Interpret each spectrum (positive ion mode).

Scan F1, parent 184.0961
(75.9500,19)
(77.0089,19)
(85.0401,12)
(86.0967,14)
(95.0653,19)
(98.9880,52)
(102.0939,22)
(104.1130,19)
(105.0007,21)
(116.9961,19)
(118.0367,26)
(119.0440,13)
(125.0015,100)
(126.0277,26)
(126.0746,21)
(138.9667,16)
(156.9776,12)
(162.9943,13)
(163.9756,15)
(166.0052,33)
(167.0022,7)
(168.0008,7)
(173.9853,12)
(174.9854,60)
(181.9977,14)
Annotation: Best ion formula, uncertain: C7H15NNaO3+. This ion alone may not settle the call. Much of the strong signal is not assigned to this ion. tR 0.3 min.

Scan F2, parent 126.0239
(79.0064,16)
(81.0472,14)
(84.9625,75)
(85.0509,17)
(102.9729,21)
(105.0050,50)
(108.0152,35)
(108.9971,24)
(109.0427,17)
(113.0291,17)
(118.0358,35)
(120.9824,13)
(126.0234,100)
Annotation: Precursor loses NH3 to 108.9971, H2O to 108.0152. Formula: undetermined. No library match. tR 0.4 min.

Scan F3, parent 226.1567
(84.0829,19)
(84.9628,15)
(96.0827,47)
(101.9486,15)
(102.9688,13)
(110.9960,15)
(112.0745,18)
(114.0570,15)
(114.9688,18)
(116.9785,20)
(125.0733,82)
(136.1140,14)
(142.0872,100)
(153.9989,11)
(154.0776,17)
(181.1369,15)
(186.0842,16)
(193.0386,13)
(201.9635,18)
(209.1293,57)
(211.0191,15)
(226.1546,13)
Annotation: Precursor loses CH3NO to 181.1369. Ranked ion formulas (unconfirmed): C11H20N3O2+ 0.60. The first would be C11H19N3O2 as [M+H]+. Under C11H20N3O2+: assigned ions: 209.1293 C11H17N2O2+, 142.0872 C7H12NO2+, 125.0733 C6H9N2O+, 96.0827 C6H10N+. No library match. tR 0.7 min.

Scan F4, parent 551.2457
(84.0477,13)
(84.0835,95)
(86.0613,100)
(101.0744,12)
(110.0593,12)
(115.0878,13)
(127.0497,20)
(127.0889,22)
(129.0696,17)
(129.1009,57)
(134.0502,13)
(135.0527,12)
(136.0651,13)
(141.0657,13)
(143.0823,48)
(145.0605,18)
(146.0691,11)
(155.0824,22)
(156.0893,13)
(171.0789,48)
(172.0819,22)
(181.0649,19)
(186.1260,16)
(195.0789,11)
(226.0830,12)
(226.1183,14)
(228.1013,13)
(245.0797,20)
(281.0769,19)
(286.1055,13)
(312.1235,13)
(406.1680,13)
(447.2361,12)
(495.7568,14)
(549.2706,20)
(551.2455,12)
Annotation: Low-mass fragments fit 143.0823 C6H11N2O2+, 127.0889 C6H11N2O+, 115.0878 C5H11N2O+, 86.0613 C4H8NO+. Formula: undetermined. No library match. tR 2.2 min.

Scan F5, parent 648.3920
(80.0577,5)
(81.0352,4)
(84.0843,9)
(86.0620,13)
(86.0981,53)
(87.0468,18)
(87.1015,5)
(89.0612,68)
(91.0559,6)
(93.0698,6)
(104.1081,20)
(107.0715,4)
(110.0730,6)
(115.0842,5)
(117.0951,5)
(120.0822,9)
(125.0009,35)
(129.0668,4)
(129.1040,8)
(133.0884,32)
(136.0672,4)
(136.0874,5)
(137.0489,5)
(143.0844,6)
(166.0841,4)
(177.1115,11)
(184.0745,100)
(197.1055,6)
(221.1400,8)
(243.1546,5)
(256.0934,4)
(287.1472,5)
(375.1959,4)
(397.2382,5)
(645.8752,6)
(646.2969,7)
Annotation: Low-mass fragments fit 120.0822 C8H10N+, 104.1081 C5H14NO+, 89.0612 C4H9O2+, 86.0981 C5H12N+, 86.0620 C4H8NO+. Often a marker: 104.1081 (choline), 89.0612 (polyethylene glycol unit); isomers are possible. Formula: undetermined. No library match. tR 2.4 min.

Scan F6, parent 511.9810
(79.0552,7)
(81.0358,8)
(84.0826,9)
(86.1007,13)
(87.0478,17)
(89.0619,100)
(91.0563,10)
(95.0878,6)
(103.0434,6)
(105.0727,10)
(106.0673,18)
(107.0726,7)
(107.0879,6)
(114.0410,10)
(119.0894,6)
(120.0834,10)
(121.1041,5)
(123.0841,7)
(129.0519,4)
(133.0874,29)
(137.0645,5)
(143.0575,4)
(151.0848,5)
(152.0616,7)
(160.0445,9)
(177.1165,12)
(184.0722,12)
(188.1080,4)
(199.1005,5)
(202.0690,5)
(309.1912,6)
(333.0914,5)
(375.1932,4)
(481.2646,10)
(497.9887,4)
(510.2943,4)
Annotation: Low-mass fragments fit 91.0563 C7H7+, 84.0826 C5H10N+, 79.0552 C6H7+. Formula: undetermined. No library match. tR 2.4 min.

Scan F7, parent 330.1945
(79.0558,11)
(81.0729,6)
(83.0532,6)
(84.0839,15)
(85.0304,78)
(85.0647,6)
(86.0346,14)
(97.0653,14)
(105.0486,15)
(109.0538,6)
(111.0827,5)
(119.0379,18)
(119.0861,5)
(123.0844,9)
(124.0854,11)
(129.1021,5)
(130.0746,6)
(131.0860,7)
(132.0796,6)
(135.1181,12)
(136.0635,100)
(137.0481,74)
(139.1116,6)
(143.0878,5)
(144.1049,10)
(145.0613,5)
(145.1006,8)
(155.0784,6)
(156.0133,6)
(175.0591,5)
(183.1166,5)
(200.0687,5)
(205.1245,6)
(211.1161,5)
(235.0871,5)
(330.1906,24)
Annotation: Low-mass fragments fit 143.0878 C11H11+, 135.1181 C10H15+, 119.0861 C9H11+, 79.0558 C6H7+. Formula: undetermined. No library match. tR 2.5 min.

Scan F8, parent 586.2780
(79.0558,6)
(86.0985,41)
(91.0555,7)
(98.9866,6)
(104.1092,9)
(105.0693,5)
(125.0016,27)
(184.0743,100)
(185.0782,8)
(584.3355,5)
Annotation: Low-mass fragments fit 104.1092 C5H14NO+, 91.0555 C7H7+, 79.0558 C6H7+. Formula: undetermined. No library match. tR 2.7 min.

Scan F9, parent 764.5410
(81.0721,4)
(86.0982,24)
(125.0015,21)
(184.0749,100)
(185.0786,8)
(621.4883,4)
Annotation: Best ion formula, uncertain: C40H79NO10P+. (p = 0.59). tR 5.3 min.

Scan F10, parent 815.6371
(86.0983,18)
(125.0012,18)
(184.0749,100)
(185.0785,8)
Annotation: Likely the lipid PC 38:2 (C46H88NO8P, [M+H]+). What was isolated is the M+1 isotope of that ion. (p = 0.88). tR 7.7 min.

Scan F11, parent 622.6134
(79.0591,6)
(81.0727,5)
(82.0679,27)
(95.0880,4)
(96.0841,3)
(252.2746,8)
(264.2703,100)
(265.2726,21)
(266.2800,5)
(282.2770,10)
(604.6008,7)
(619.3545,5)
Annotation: C40H80NO3+; most likely C40H79NO3 as [M+H]+. No structure assigned. This scan alone may not settle the call. (p = 0.91). tR 7.9 min.

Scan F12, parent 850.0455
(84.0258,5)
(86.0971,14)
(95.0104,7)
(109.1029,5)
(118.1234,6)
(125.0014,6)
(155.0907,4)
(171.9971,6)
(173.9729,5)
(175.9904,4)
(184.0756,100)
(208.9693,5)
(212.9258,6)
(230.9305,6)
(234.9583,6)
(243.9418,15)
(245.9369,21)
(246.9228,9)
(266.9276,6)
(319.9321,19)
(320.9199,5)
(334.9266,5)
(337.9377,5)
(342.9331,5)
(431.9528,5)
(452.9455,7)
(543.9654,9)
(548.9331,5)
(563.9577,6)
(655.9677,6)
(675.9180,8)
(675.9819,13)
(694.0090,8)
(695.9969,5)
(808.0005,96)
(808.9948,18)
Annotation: Precursor loses C3H6 to 808.0005. Low-mass fragments fit 118.1234 C6H16NO+, 86.0971 C5H12N+. Formula: undetermined. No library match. tR 8.5 min.

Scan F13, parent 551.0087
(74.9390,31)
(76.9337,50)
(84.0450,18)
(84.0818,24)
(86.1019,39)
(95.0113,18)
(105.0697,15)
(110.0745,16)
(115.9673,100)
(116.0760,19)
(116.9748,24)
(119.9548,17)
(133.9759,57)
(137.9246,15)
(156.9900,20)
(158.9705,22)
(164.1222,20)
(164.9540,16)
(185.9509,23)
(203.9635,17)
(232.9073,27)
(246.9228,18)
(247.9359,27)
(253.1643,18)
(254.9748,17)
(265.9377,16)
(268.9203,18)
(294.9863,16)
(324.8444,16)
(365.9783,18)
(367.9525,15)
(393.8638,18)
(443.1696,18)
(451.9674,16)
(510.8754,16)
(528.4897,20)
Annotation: Low-mass fragments fit 84.0818 C5H10N+, 84.0450 C4H6NO+. Often a marker: 84.0818 (lysine or pipecolate immonium), 84.0450 (glutamate or glutamine fragment); isomers are possible. Formula: undetermined. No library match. tR 9.0 min.

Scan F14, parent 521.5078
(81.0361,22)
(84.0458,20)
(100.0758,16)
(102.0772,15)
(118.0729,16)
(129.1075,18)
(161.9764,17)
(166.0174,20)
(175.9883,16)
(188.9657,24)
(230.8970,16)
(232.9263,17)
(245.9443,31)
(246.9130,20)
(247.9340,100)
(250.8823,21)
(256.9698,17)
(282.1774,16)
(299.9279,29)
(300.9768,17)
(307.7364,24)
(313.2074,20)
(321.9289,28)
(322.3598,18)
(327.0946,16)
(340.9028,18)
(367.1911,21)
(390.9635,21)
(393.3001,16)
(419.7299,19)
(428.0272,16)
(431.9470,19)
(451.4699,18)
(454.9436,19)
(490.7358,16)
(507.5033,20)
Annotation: Low-mass fragments fit 84.0458 C4H6NO+. Often a marker: 84.0458 (glutamate or glutamine fragment); isomers are possible. Formula: undetermined. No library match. tR 9.2 min.

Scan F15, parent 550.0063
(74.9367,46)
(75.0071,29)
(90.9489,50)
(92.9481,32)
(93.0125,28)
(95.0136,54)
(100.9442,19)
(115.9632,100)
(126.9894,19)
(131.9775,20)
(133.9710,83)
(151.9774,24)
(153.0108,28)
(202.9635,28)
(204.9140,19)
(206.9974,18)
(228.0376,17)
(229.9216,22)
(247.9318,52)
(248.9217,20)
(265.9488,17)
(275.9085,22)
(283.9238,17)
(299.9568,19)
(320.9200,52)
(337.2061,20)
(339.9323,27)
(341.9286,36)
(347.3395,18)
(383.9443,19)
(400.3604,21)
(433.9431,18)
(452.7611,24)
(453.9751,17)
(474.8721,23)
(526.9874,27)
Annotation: Low-mass fragments fit 95.0136 C5H3O2+, 75.0071 C2H3O3+. Formula: undetermined. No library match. tR 9.4 min.

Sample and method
Organism or sample type: Mus musculus
MS platform: maXis
Study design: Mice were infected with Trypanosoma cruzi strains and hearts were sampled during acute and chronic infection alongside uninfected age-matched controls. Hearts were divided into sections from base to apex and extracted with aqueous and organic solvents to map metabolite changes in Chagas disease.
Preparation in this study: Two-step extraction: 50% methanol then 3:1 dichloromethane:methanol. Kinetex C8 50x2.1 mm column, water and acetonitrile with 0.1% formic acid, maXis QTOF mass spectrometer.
Sample: material: heart tissue; health: chronic Trypanosoma cruzi infection (Chagas disease)
Dataset: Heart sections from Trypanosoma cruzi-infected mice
